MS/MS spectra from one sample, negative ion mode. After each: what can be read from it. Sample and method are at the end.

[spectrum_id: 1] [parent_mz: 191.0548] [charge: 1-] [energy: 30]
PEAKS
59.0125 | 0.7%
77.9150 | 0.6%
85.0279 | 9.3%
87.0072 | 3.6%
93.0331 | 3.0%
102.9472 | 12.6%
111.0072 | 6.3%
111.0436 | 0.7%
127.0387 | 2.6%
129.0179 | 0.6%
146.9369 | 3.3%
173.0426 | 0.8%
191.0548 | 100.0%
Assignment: The ion is C7H11O6-. Likely class: Organooxygen compounds. Confidence 1.00. Observed at 817 s.
Peak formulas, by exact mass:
  m/z 191.0548 precursor
  m/z 129.0179 C5H5O4- (C2H6O2 lost)
  m/z 127.0387 C6H7O3- (CH2O2 + H2O lost)
  m/z 111.0436 C6H7O2- (CH4O4 lost)
  m/z 111.0072 C5H3O3- (C2H8O3 lost)
  m/z 93.0331 C6H5O- (CH6O5 lost)
  m/z 87.0072 C3H3O3- (C4H8O3 lost)
  m/z 85.0279 C4H5O2- (C3H6O4 lost)
  m/z 59.0125 C2H3O2- (C5H8O4 lost)

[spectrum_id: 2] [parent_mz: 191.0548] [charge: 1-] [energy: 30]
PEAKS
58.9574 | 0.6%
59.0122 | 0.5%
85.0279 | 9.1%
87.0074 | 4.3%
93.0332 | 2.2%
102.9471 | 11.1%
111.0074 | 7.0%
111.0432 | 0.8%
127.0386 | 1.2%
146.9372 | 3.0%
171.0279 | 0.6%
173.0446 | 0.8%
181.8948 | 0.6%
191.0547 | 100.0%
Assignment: The ion is C7H11O6-. Confidence 1.00. Observed at 820 s.
Peak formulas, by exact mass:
  m/z 191.0547 precursor
  m/z 173.0446 C7H9O5- (H2O lost)
  m/z 127.0386 C6H7O3- (CH2O2 + H2O lost)
  m/z 111.0432 C6H7O2- (CH4O4 lost)
  m/z 111.0074 C5H3O3- (C2H8O3 lost)
  m/z 93.0332 C6H5O- (CH6O5 lost)
  m/z 87.0074 C3H3O3- (C4H8O3 lost)
  m/z 85.0279 C4H5O2- (C3H6O4 lost)

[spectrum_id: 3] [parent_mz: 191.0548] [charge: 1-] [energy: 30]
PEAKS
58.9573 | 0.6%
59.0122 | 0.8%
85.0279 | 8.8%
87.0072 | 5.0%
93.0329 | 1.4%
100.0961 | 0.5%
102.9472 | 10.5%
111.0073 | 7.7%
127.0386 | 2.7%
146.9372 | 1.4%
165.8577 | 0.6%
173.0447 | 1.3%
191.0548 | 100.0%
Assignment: The ion is C7H11O6-. Likely class: Organooxygen compounds. Confidence 1.00. Observed at 823 s.
Peak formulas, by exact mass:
  m/z 191.0548 precursor
  m/z 173.0447 C7H9O5- (H2O lost)
  m/z 127.0386 C6H7O3- (CH2O2 + H2O lost)
  m/z 111.0073 C5H3O3- (C2H8O3 lost)
  m/z 93.0329 C6H5O- (CH6O5 lost)
  m/z 87.0072 C3H3O3- (C4H8O3 lost)
  m/z 85.0279 C4H5O2- (C3H6O4 lost)

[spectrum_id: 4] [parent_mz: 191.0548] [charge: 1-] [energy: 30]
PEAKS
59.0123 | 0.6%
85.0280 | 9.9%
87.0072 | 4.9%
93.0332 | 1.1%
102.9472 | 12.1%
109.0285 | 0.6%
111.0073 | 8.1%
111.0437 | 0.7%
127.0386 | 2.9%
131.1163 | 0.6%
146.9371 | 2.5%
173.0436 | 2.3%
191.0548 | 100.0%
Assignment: The ion is C7H11O6-. Confidence 1.00. Observed at 826 s.
Peak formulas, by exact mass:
  m/z 191.0548 precursor
  m/z 173.0436 C7H9O5- (H2O lost)
  m/z 127.0386 C6H7O3- (CH2O2 + H2O lost)
  m/z 111.0437 C6H7O2- (CH4O4 lost)
  m/z 111.0073 C5H3O3- (C2H8O3 lost)
  m/z 109.0285 C6H5O2- (CH6O4 lost)
  m/z 93.0332 C6H5O- (CH6O5 lost)
  m/z 87.0072 C3H3O3- (C4H8O3 lost)
  m/z 85.0280 C4H5O2- (C3H6O4 lost)
  m/z 59.0123 C2H3O2- (C5H8O4 lost)

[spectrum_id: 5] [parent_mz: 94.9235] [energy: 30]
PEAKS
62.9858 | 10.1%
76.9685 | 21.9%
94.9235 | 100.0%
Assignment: Likely inorganic or metal-containing ion. This scan alone may not settle the call. Confidence 0.77. Observed at 829 s.

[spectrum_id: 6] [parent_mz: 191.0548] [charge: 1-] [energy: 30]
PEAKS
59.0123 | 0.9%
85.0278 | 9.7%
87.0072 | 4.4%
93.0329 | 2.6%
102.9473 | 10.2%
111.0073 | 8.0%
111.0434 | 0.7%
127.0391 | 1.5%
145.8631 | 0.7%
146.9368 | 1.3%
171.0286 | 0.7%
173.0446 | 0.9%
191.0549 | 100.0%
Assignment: The ion is C7H11O6-. Likely class: Organooxygen compounds. Confidence 1.00. Observed at 830 s.
Peak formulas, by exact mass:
  m/z 191.0549 precursor
  m/z 173.0446 C7H9O5- (H2O lost)
  m/z 127.0391 C6H7O3- (CH2O2 + H2O lost)
  m/z 111.0434 C6H7O2- (CH4O4 lost)
  m/z 111.0073 C5H3O3- (C2H8O3 lost)
  m/z 93.0329 C6H5O- (CH6O5 lost)
  m/z 87.0072 C3H3O3- (C4H8O3 lost)
  m/z 85.0278 C4H5O2- (C3H6O4 lost)

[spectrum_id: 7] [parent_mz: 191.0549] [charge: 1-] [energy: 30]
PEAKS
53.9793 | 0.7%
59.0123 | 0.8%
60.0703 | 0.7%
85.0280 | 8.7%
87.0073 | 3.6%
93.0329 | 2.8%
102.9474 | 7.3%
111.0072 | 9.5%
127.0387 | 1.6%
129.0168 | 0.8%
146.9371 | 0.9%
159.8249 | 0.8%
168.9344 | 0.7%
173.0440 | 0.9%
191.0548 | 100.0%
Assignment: Likely Quinic acid, O=C(O)C1(O)CC(O)C(O)C(O)C1 (C7H12O6, [M-H]-). Likely class: Organooxygen compounds. Confidence 0.87. Observed at 833 s.
Candidates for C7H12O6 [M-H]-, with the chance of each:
  Quinic acid, O=C(O)C1(O)CC(O)C(O)C(O)C1: 0.87
  not listed: 0.13
Peak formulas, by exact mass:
  m/z 191.0548 precursor
  m/z 173.0440 C7H9O5- (H2O lost)
  m/z 127.0387 C6H7O3- (CH2O2 + H2O lost)
  m/z 111.0072 C5H3O3- (C2H8O3 lost)
  m/z 93.0329 C6H5O- (CH6O5 lost)
  m/z 87.0073 C3H3O3- (C4H8O3 lost)
  m/z 85.0280 C4H5O2- (C3H6O4 lost)

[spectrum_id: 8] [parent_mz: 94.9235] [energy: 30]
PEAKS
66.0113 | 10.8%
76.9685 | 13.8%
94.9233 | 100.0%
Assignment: Likely inorganic or metal-containing ion. This scan alone may not settle the call. Confidence 0.78. Observed at 835 s.

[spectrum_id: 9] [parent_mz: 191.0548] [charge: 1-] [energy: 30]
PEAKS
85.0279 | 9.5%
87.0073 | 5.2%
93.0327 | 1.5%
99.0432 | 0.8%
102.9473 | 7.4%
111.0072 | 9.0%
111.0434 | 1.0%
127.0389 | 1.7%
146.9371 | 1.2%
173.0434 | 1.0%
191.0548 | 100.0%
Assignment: Likely Quinic acid, O=C(O)C1(O)CC(O)C(O)C(O)C1 (C7H12O6, [M-H]-). Likely class: Organooxygen compounds. Confidence 0.88. Observed at 836 s.
Candidates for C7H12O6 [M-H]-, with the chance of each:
  Quinic acid, O=C(O)C1(O)CC(O)C(O)C(O)C1: 0.88
  not listed: 0.12
Peak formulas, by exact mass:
  m/z 191.0548 precursor
  m/z 173.0434 C7H9O5- (H2O lost)
  m/z 127.0389 C6H7O3- (CH2O2 + H2O lost)
  m/z 111.0434 C6H7O2- (CH4O4 lost)
  m/z 111.0072 C5H3O3- (C2H8O3 lost)
  m/z 99.0432 C5H7O2- (C2H4O4 lost)
  m/z 87.0073 C3H3O3- (C4H8O3 lost)
  m/z 85.0279 C4H5O2- (C3H6O4 lost)

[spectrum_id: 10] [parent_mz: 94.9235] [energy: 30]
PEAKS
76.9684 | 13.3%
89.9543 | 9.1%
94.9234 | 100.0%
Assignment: Likely inorganic or metal-containing ion. This scan alone may not settle the call. Confidence 0.78. Observed at 838 s.

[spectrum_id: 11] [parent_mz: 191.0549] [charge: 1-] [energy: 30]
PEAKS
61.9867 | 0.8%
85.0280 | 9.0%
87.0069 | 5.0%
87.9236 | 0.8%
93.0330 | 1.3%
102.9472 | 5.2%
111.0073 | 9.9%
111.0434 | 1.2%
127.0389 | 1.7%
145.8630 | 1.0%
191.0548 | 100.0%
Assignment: Likely Quinic acid, O=C(O)C1(O)CC(O)C(O)C(O)C1 (C7H12O6, [M-H]-). Likely class: Organooxygen compounds. Confidence 0.85. Observed at 839 s.
Candidates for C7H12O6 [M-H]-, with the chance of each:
  Quinic acid, O=C(O)C1(O)CC(O)C(O)C(O)C1: 0.85
  not listed: 0.15
Peak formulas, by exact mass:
  m/z 191.0548 precursor
  m/z 127.0389 C6H7O3- (CH2O2 + H2O lost)
  m/z 111.0434 C6H7O2- (CH4O4 lost)
  m/z 111.0073 C5H3O3- (C2H8O3 lost)
  m/z 93.0330 C6H5O- (CH6O5 lost)
  m/z 87.0069 C3H3O3- (C4H8O3 lost)
  m/z 85.0280 C4H5O2- (C3H6O4 lost)

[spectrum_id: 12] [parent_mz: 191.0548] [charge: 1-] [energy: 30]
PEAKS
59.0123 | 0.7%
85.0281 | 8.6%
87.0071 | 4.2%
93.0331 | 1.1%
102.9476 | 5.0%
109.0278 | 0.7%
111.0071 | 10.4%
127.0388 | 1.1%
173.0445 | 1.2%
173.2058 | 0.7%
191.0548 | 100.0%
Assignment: Likely Quinic acid, O=C(O)C1(O)CC(O)C(O)C(O)C1 (C7H12O6, [M-H]-). Likely class: Organooxygen compounds. Confidence 0.85. Observed at 842 s.
Candidates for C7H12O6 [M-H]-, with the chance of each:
  Quinic acid, O=C(O)C1(O)CC(O)C(O)C(O)C1: 0.85
  not listed: 0.15
Peak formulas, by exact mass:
  m/z 191.0548 precursor
  m/z 173.0445 C7H9O5- (H2O lost)
  m/z 127.0388 C6H7O3- (CH2O2 + H2O lost)
  m/z 111.0071 C5H3O3- (C2H8O3 lost)
  m/z 109.0278 C6H5O2- (CH6O4 lost)
  m/z 93.0331 C6H5O- (CH6O5 lost)
  m/z 87.0071 C3H3O3- (C4H8O3 lost)
  m/z 85.0281 C4H5O2- (C3H6O4 lost)

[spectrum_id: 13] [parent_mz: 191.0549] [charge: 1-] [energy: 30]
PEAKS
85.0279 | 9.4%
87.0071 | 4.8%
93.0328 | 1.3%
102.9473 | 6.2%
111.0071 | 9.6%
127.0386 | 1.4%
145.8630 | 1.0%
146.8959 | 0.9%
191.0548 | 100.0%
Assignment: [M-H]- of C7H12O6; best candidate, uncertain: Quinic acid, O=C(O)C1(O)CC(O)C(O)C(O)C1. Likely class: Organooxygen compounds. Confidence 0.54. Observed at 846 s.
Candidates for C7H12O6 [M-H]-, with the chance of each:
  Quinic acid, O=C(O)C1(O)CC(O)C(O)C(O)C1: 0.54
  2,4,5-trihydroxy-6-methyloxane-2-carboxylic acid, CC1OC(O)(C(=O)O)CC(O)C1O: 0.05
  not listed: 0.41
Peak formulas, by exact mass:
  m/z 191.0548 precursor
  m/z 127.0386 C6H7O3- (CH2O2 + H2O lost)
  m/z 111.0071 C5H3O3- (C2H8O3 lost)
  m/z 93.0328 C6H5O- (CH6O5 lost)
  m/z 87.0071 C3H3O3- (C4H8O3 lost)
  m/z 85.0279 C4H5O2- (C3H6O4 lost)

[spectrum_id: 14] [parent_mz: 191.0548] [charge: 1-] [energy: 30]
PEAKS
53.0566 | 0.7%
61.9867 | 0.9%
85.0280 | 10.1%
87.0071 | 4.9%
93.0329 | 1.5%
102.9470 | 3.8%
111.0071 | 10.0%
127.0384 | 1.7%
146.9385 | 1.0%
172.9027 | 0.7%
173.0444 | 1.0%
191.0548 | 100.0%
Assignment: Likely Quinic acid, O=C(O)C1(O)CC(O)C(O)C(O)C1 (C7H12O6, [M-H]-). Likely class: Organooxygen compounds. Confidence 0.85. Observed at 849 s.
Candidates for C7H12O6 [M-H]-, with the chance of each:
  Quinic acid, O=C(O)C1(O)CC(O)C(O)C(O)C1: 0.85
  not listed: 0.15
Peak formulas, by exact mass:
  m/z 191.0548 precursor
  m/z 173.0444 C7H9O5- (H2O lost)
  m/z 127.0384 C6H7O3- (CH2O2 + H2O lost)
  m/z 111.0071 C5H3O3- (C2H8O3 lost)
  m/z 93.0329 C6H5O- (CH6O5 lost)
  m/z 87.0071 C3H3O3- (C4H8O3 lost)
  m/z 85.0280 C4H5O2- (C3H6O4 lost)

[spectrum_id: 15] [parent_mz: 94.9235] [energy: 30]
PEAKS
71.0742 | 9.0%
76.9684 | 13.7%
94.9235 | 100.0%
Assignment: Likely inorganic or metal-containing ion. This scan alone may not settle the call. Confidence 0.78. Observed at 851 s.

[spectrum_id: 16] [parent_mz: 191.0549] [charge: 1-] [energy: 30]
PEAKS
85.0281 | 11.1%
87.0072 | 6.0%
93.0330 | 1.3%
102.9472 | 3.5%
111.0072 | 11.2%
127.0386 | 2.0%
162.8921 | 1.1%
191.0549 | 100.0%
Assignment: [M-H]- of C7H12O6; best candidate, uncertain: Quinic acid, O=C(O)C1(O)CC(O)C(O)C(O)C1. Likely class: Organooxygen compounds. Confidence 0.54. Observed at 852 s.
Candidates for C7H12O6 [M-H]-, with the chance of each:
  Quinic acid, O=C(O)C1(O)CC(O)C(O)C(O)C1: 0.54
  2,4,5-trihydroxy-6-methyloxane-2-carboxylic acid, CC1OC(O)(C(=O)O)CC(O)C1O: 0.05
  not listed: 0.41
Peak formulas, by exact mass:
  m/z 191.0549 precursor
  m/z 127.0386 C6H7O3- (CH2O2 + H2O lost)
  m/z 111.0072 C5H3O3- (C2H8O3 lost)
  m/z 93.0330 C6H5O- (CH6O5 lost)
  m/z 87.0072 C3H3O3- (C4H8O3 lost)
  m/z 85.0281 C4H5O2- (C3H6O4 lost)

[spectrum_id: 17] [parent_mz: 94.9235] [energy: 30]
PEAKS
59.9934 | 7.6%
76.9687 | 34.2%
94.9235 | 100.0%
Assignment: Likely inorganic or metal-containing ion. This scan alone may not settle the call. Confidence 0.78. Observed at 854 s.

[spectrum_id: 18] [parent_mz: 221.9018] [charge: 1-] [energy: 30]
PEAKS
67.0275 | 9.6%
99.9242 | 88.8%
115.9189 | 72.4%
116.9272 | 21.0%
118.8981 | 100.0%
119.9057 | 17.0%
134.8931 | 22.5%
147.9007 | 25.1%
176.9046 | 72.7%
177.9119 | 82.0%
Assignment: Likely inorganic or metal-containing ion. Confidence 0.80. Observed at 854 s.

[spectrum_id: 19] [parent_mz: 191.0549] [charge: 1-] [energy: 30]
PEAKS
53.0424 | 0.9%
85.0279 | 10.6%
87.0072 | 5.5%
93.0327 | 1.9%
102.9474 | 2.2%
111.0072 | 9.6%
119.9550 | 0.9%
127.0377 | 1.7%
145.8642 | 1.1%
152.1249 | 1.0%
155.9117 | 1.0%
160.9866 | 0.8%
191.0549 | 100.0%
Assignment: Likely Quinic acid, O=C(O)C1(O)CC(O)C(O)C(O)C1 (C7H12O6, [M-H]-). Likely class: Organooxygen compounds. This scan alone may not settle the call. Confidence 0.76. Observed at 855 s.
Candidates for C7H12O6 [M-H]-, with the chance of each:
  Quinic acid, O=C(O)C1(O)CC(O)C(O)C(O)C1: 0.76
  not listed: 0.24
Peak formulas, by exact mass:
  m/z 191.0549 precursor
  m/z 111.0072 C5H3O3- (C2H8O3 lost)
  m/z 93.0327 C6H5O- (CH6O5 lost)
  m/z 87.0072 C3H3O3- (C4H8O3 lost)
  m/z 85.0279 C4H5O2- (C3H6O4 lost)

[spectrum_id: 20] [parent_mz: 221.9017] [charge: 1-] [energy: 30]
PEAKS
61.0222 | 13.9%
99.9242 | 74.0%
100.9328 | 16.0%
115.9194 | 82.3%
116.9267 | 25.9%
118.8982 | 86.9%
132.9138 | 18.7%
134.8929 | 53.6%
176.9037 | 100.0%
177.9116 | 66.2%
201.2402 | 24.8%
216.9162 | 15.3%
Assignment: Likely inorganic or metal-containing ion. Confidence 0.80. Observed at 858 s.

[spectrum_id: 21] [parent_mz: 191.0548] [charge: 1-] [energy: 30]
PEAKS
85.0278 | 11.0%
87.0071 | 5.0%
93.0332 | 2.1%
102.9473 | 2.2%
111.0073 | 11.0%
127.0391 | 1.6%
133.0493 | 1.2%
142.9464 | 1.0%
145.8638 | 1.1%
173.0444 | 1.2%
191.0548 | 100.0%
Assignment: Likely Quinic acid, O=C(O)C1(O)CC(O)C(O)C(O)C1 (C7H12O6, [M-H]-). Likely class: Organooxygen compounds. This scan alone may not settle the call. Confidence 0.76. Observed at 858 s.
Candidates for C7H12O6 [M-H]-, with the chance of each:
  Quinic acid, O=C(O)C1(O)CC(O)C(O)C(O)C1: 0.76
  not listed: 0.24
Peak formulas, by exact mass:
  m/z 191.0548 precursor
  m/z 173.0444 C7H9O5- (H2O lost)
  m/z 133.0493 C5H9O4- (C2H2O2 lost)
  m/z 127.0391 C6H7O3- (CH2O2 + H2O lost)
  m/z 111.0073 C5H3O3- (C2H8O3 lost)
  m/z 93.0332 C6H5O- (CH6O5 lost)
  m/z 87.0071 C3H3O3- (C4H8O3 lost)
  m/z 85.0278 C4H5O2- (C3H6O4 lost)

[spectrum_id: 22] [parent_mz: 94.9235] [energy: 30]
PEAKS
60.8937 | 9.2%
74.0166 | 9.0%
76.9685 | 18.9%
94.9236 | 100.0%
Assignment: Likely inorganic or metal-containing ion. This scan alone may not settle the call. Confidence 0.77. Observed at 861 s.

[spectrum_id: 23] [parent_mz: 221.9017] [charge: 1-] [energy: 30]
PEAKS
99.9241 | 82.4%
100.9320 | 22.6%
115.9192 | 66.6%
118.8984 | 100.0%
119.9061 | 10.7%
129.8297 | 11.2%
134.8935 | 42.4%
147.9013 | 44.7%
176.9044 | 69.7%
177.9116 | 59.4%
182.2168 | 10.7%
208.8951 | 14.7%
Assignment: Likely inorganic or metal-containing ion. Confidence 0.80. Observed at 861 s.

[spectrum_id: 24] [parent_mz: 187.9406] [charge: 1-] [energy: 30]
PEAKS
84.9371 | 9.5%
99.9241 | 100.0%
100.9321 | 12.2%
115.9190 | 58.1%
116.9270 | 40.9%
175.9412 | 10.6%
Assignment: Likely inorganic or metal-containing ion. Confidence 0.80. Observed at 862 s.

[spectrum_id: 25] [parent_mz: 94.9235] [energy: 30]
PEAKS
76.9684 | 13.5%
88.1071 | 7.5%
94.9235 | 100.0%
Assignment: Likely inorganic or metal-containing ion. This scan alone may not settle the call. Confidence 0.78. Observed at 864 s.

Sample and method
Organism or sample type: Homo sapiens
Mass spectrometer: Thermo Q Exactive Plus Orbitrap
Sample: method: HILIC, negative mode; material: jejunum lumen supernatant; time: time point 10; factor: Time point 10
Data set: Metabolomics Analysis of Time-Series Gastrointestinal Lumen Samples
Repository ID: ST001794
